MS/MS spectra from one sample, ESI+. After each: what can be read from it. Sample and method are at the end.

MsmsSpectrum(title=1, parent_mz=503.2829, peak_list=[(285.1562,999,"C12H21N4O4+"),(86.0978,442),(228.1339,435,"C10H18N3O3+"),(172.0732,341),(353.2182,284),(143.1176,272,"C7H15N2O+"),(215.1388,259,"C10H19N2O3+"),(229.1543,252,"C11H21N2O3+"),(286.1562,234),(183.1158,203),(211.1094,190),(268.1310,190,"C14H20O5+•"),(240.1363,189),(173.1293,184,"C8H17N2O2+"),(267.1446,163),(171.1134,149,"C8H15N2O2+"),(185.0918,145,"C8H13N2O3+"),(187.1071,129,"C8H15N2O3+")])
Interpretation: Ion formula probably C21H39N6O8+. Another ion of the same compound would help confirm this. (p = 0.57). Retention 166 s.

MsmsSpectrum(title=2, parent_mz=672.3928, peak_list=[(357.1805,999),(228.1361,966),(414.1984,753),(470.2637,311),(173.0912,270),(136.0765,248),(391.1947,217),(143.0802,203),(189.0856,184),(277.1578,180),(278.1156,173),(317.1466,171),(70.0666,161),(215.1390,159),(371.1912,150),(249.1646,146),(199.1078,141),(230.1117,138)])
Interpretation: By mass alone: 136.0765 C8H10NO+. Possible markers: 136.0765 (tyrosine immonium). Formula: undetermined. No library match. Retention 199 s.

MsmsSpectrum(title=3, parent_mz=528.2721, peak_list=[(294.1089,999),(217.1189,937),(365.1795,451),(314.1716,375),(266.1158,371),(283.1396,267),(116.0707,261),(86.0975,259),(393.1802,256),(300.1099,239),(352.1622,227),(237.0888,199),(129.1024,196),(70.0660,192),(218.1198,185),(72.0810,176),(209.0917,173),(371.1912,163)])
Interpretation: By mass alone: 129.1024 C6H13N2O+, 116.0707 C5H10NO2+, 72.0810 C4H10N+. Formula: undetermined. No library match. Retention 182 s.

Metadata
Organism or sample type: Acinonyx jubatus
MS platform: maXis
Extract: 50% methanol
Method: C18 UHPLC, maXis Q-TOF, positive mode
Treatment: beef-only diet
Material: feces
Data set: SEED - Cheetah diet / livers necrosis study - Ion Identity Networking
